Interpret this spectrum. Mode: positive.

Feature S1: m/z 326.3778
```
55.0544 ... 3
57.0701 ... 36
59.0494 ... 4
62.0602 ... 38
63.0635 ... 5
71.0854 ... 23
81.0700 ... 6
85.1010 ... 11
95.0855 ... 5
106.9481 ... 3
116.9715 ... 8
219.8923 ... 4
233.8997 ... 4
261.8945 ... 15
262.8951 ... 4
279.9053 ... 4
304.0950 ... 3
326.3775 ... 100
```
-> The ion is C22H48N+. This scan alone may not settle the call. Retention 8.1 min.

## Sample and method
Organism: Mus musculus
Acquired on: Q Exactive
Preparation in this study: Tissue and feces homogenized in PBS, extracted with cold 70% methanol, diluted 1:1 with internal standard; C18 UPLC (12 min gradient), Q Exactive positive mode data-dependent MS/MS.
This injection: genotype: wild type; material: cecum; extract: 70% methanol
Title: BAAT knockout mouse metabolome
Accession: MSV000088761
